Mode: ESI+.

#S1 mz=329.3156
81.0697 : 2; 90.9765 : 20; 95.0852 : 2; 97.1010 : 3; 98.9838 : 3; 121.1009 : 2; 135.1164 : 2; 220.9344 : 10; 268.2633 : 100 <C17H34NO+ (C2H7NO lost)>; 269.2667 : 11; 329.3162 : 14 <precursor>
Result: Tentatively N,N-dimethyl-3-(tetradecanoylamino)propan-1-amine oxide, CCCCCCCCCCCCCC(=O)NCCC[N+](C)(C)[O-] or a related isomer (C19H40N2O2, [M+H]+). Class: Fatty Acyls. (p = 0.70). Retention time: 353 s.
Structure candidates for C19H40N2O2 [M+H]+, most likely first: N,N-dimethyl-3-(tetradecanoylamino)propan-1-amine oxide, CCCCCCCCCCCCCC(=O)NCCC[N+](C)(C)[O-]: 0.70; none of these: 0.30

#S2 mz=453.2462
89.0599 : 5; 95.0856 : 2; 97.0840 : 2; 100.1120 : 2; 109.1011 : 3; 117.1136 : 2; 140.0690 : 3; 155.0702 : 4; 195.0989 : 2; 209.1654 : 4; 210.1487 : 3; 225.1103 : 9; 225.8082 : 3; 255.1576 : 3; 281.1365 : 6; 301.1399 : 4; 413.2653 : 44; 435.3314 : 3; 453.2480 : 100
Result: Small ions: 155.0702 C8H11O3+, 109.1011 C8H13+, 100.1120 C6H14N+, 95.0856 C7H11+, 89.0599 C4H9O2+. Retention time: 353 s.

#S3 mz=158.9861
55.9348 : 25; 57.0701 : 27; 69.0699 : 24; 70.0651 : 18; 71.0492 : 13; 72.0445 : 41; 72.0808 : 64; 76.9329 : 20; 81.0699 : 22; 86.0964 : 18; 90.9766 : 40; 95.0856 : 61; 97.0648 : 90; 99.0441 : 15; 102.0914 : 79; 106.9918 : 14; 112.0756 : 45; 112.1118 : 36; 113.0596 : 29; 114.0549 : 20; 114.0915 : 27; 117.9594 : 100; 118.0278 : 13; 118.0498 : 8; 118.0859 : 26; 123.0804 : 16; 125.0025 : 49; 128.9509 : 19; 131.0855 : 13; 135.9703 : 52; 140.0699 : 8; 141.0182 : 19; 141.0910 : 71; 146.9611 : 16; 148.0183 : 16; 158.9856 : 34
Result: No confident match or formula. Retention time: 353 s.

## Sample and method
Instrument: Q Exactive
Run type: blank
Method: C18 positive ESI Q Exactive Plus
Study: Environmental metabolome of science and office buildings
